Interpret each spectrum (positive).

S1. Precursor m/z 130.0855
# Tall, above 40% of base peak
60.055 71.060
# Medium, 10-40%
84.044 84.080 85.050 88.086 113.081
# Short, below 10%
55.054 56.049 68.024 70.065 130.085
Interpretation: C6H12NO2+; most likely C6H11NO2 as [M+H]+. No structure assigned. Some main peaks are unassigned, so the spectrum may be mixed. Eluted at 78 s.

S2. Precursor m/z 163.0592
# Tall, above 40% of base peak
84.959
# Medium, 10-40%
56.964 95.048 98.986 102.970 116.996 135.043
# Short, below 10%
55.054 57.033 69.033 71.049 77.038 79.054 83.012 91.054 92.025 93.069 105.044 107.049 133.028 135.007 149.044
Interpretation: Tentative composition C6H11O5+. Some main peaks are unassigned, so the spectrum may be mixed. Eluted at 78 s.

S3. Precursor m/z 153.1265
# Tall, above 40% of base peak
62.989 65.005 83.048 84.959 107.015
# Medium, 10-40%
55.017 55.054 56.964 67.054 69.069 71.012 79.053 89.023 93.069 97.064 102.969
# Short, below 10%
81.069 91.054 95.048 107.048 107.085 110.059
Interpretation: C10H17O+; most likely C10H16O as [M+H]+. No structure assigned. Some main peaks are unassigned, so the spectrum may be mixed. Eluted at 78 s.

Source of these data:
Sample origin: Homo sapiens
MS platform: Orbitrap Fusion Lumos
Run details: material: plasma (NIST RM 8231 suite); group: suite 1 material B; method: C18 HSS T3, positive mode; extract: cold ethanol protein precipitation
Title: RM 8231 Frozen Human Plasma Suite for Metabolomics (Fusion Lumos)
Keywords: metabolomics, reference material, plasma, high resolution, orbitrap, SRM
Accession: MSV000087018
